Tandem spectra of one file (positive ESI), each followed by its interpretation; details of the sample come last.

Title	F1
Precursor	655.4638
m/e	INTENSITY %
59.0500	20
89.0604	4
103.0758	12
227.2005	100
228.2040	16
Fragments with one fitting formula: 103.0758 C5H11O2+, 59.0500 C3H7O+. Formula: undetermined. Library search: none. RT 1673 s.

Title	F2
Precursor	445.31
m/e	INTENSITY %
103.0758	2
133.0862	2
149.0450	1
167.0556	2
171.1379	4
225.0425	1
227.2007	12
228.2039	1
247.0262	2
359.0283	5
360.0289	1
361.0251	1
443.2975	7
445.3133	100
Fragments with one fitting formula: 103.0758 C5H11O2+. Formula: undetermined. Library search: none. RT 1673 s.

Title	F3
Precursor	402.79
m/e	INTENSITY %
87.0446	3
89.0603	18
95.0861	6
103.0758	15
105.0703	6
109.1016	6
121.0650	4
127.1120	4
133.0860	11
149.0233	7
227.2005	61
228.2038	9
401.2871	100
Fragments with one fitting formula: 109.1016 C8H13+, 105.0703 C8H9+, 103.0758 C5H11O2+, 95.0861 C7H11+, 89.0603 C4H9O2+. Commonly read as 89.0603 (polyethylene glycol unit), though other structures fit. Formula: undetermined. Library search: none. RT 1673 s.

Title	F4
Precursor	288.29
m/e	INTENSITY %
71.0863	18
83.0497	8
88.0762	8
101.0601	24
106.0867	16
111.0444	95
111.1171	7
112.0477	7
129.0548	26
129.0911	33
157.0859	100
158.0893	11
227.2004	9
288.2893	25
Fragments with one fitting formula: 106.0867 C4H12NO2+, 88.0762 C4H10NO+, 83.0497 C5H7O+, 71.0863 C5H11+. Formula: undetermined. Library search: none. RT 1674 s.

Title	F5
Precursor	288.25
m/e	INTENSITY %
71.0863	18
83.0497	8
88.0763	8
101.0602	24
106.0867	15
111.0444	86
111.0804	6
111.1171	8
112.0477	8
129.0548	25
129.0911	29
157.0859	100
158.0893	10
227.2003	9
Fragments with one fitting formula: 88.0763 C4H10NO+, 83.0497 C5H7O+, 71.0863 C5H11+. Formula: undetermined. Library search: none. RT 1674 s.

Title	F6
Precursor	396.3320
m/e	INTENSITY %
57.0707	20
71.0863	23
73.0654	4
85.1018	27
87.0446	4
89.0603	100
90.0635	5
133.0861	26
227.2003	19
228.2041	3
Fragments with one fitting formula: 89.0603 C4H9O2+, 85.1018 C6H13+, 71.0863 C5H11+, 57.0707 C4H9+. Commonly read as 89.0603 (polyethylene glycol unit), though other structures fit. Formula: undetermined. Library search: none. RT 1676 s.

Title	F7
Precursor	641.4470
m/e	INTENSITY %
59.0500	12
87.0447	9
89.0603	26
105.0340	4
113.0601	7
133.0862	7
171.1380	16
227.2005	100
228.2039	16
Fragments with one fitting formula: 113.0601 C6H9O2+, 89.0603 C4H9O2+, 87.0447 C4H7O2+, 59.0500 C3H7O+. Commonly read as 89.0603 (polyethylene glycol unit), though other structures fit. Formula: undetermined. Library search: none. RT 1676 s.

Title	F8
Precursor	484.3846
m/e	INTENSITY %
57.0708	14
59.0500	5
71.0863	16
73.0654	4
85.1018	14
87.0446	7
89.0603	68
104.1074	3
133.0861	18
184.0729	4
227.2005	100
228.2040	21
Fragments with one fitting formula: 89.0603 C4H9O2+, 87.0446 C4H7O2+, 85.1018 C6H13+, 71.0863 C5H11+, 59.0500 C3H7O+, 57.0708 C4H9+. Commonly read as 89.0603 (polyethylene glycol unit), though other structures fit. Formula: undetermined. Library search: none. RT 1677 s.

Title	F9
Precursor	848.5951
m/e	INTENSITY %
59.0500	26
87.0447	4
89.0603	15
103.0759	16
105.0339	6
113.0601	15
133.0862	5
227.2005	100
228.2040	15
Fragments with one fitting formula: 113.0601 C6H9O2+, 103.0759 C5H11O2+, 89.0603 C4H9O2+, 59.0500 C3H7O+. Formula: undetermined. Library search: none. RT 1677 s.

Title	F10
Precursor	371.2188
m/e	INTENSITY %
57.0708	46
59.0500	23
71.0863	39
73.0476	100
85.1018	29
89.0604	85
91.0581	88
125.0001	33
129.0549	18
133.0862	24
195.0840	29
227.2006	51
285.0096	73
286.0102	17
Fragments with one fitting formula: 129.0549 C6H9O3+, 89.0604 C4H9O2+, 85.1018 C6H13+, 71.0863 C5H11+, 59.0500 C3H7O+. Commonly read as 89.0604 (polyethylene glycol unit), though other structures fit. Formula: undetermined. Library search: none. RT 1678 s.

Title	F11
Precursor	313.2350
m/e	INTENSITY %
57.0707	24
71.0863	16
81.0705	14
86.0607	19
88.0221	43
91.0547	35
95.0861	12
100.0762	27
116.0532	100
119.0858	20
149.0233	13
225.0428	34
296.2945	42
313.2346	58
Fragments with one fitting formula: 100.0762 C5H10NO+, 95.0861 C7H11+, 91.0547 C7H7+, 86.0607 C4H8NO+, 81.0705 C6H9+, 71.0863 C5H11+, 57.0707 C4H9+. Commonly read as 91.0547 (benzyl or tropylium), though other structures fit. Formula: undetermined. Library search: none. RT 1679 s.

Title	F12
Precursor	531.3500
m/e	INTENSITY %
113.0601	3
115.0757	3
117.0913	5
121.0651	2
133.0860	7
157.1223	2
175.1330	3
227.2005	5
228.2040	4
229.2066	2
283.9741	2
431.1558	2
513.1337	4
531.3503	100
Fragments with one fitting formula: 121.0651 C8H9O+, 117.0913 C6H13O2+, 115.0757 C6H11O2+, 113.0601 C6H9O2+. Formula: undetermined. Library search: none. RT 1680 s.

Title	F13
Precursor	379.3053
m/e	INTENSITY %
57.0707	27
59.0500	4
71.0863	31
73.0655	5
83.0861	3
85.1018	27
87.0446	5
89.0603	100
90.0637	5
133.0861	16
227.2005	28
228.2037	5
Fragments with one fitting formula: 89.0603 C4H9O2+, 85.1018 C6H13+, 73.0655 C4H9O+, 71.0863 C5H11+, 57.0707 C4H9+. Commonly read as 89.0603 (polyethylene glycol unit), though other structures fit. Formula: undetermined. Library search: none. RT 1681 s.

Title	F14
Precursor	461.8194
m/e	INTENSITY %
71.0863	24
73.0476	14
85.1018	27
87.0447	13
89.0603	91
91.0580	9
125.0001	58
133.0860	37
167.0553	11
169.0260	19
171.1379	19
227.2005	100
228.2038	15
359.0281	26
Fragments with one fitting formula: 89.0603 C4H9O2+, 87.0447 C4H7O2+, 85.1018 C6H13+, 71.0863 C5H11+. Commonly read as 89.0603 (polyethylene glycol unit), though other structures fit. Formula: undetermined. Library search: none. RT 1682 s.

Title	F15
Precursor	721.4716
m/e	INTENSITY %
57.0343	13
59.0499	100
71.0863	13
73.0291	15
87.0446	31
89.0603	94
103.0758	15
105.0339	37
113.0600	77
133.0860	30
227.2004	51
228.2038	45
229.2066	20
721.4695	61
Fragments with one fitting formula: 113.0600 C6H9O2+, 103.0758 C5H11O2+, 89.0603 C4H9O2+, 87.0446 C4H7O2+, 73.0291 C3H5O2+, 71.0863 C5H11+, 59.0499 C3H7O+, 57.0343 C3H5O+. Commonly read as 89.0603 (polyethylene glycol unit), though other structures fit. Formula: undetermined. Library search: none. RT 1682 s.

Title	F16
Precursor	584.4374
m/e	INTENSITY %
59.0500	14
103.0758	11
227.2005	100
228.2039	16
Fragments with one fitting formula: 103.0758 C5H11O2+, 59.0500 C3H7O+. Formula: undetermined. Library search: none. RT 1684 s.

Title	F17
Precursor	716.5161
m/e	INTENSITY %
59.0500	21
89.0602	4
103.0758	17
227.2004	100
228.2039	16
Fragments with one fitting formula: 103.0758 C5H11O2+, 59.0500 C3H7O+. Formula: undetermined. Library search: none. RT 1684 s.

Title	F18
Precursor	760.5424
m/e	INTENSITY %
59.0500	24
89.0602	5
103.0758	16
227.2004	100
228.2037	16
Fragments with one fitting formula: 103.0758 C5H11O2+, 59.0500 C3H7O+. Formula: undetermined. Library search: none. RT 1684 s.

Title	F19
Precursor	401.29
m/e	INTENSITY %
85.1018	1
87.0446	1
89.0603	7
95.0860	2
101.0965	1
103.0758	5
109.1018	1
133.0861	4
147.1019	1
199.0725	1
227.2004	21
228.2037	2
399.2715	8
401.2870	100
Fragments with one fitting formula: 147.1019 C7H15O3+, 109.1018 C8H13+, 103.0758 C5H11O2+, 95.0860 C7H11+, 89.0603 C4H9O2+, 87.0446 C4H7O2+, 85.1018 C6H13+. Commonly read as 89.0603 (polyethylene glycol unit), though other structures fit. Formula: undetermined. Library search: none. RT 1685 s.

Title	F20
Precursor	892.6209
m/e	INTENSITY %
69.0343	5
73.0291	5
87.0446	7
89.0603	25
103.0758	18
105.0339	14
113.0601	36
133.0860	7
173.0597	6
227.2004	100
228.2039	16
Fragments with one fitting formula: 113.0601 C6H9O2+, 103.0758 C5H11O2+, 89.0603 C4H9O2+, 87.0446 C4H7O2+. Commonly read as 89.0603 (polyethylene glycol unit), though other structures fit. Formula: undetermined. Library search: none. RT 1685 s.

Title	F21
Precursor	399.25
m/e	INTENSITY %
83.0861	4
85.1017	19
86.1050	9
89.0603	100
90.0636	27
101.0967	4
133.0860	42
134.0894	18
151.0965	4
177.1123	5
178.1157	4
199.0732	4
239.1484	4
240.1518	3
Fragments with one fitting formula: 89.0603 C4H9O2+, 85.1017 C6H13+. Commonly read as 89.0603 (polyethylene glycol unit), though other structures fit. Formula: undetermined. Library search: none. RT 1685 s.

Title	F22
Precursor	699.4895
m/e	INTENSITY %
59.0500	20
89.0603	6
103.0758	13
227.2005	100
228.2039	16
Fragments with one fitting formula: 103.0758 C5H11O2+, 89.0603 C4H9O2+, 59.0500 C3H7O+. Formula: undetermined. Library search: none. RT 1685 s.

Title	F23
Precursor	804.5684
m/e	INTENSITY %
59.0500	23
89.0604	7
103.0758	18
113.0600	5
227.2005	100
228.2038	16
Fragments with one fitting formula: 113.0600 C6H9O2+, 103.0758 C5H11O2+, 89.0604 C4H9O2+, 59.0500 C3H7O+. Formula: undetermined. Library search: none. RT 1686 s.

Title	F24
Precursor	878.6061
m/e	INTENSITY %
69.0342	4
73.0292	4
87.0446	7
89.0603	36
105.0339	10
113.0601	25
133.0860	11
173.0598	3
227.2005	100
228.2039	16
Fragments with one fitting formula: 113.0601 C6H9O2+, 89.0603 C4H9O2+, 87.0446 C4H7O2+. Commonly read as 89.0603 (polyethylene glycol unit), though other structures fit. Formula: undetermined. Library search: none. RT 1686 s.

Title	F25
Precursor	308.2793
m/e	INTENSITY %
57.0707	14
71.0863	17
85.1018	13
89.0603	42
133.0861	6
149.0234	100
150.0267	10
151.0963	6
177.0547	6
Fragments with one fitting formula: 89.0603 C4H9O2+, 85.1018 C6H13+, 71.0863 C5H11+, 57.0707 C4H9+. Commonly read as 89.0603 (polyethylene glycol unit), though other structures fit. Formula: undetermined. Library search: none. RT 1687 s.

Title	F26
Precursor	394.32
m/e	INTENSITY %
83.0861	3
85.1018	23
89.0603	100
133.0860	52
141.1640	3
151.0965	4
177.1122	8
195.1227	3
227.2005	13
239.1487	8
Fragments with one fitting formula: 89.0603 C4H9O2+, 85.1018 C6H13+. Commonly read as 89.0603 (polyethylene glycol unit), though other structures fit. Formula: undetermined. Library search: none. RT 1688 s.

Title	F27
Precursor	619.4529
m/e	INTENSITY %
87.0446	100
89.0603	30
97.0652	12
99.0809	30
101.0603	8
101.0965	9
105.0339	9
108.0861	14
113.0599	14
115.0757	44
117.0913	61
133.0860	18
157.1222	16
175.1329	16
Fragments with one fitting formula: 117.0913 C6H13O2+, 115.0757 C6H11O2+, 113.0599 C6H9O2+, 101.0965 C6H13O+, 99.0809 C6H11O+, 97.0652 C6H9O+, 89.0603 C4H9O2+, 87.0446 C4H7O2+. Commonly read as 89.0603 (polyethylene glycol unit), though other structures fit. Formula: undetermined. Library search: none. RT 1689 s.

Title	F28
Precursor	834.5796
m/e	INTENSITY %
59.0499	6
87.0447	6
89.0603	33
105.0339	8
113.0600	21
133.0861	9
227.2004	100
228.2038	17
Fragments with one fitting formula: 113.0600 C6H9O2+, 89.0603 C4H9O2+, 87.0447 C4H7O2+, 59.0499 C3H7O+. Commonly read as 89.0603 (polyethylene glycol unit), though other structures fit. Formula: undetermined. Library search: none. RT 1689 s.

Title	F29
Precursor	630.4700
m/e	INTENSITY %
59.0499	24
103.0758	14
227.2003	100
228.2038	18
Tentative composition C31H66NO11+. What was isolated is the M+2 isotope of that ion. RT 1690 s.

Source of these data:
Organism: Theonella swinhoei
MS platform: Q Exactive
Preparation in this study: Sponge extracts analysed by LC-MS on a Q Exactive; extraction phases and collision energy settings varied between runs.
Dataset: Theonella swinhoei (white chemotype)
Accession: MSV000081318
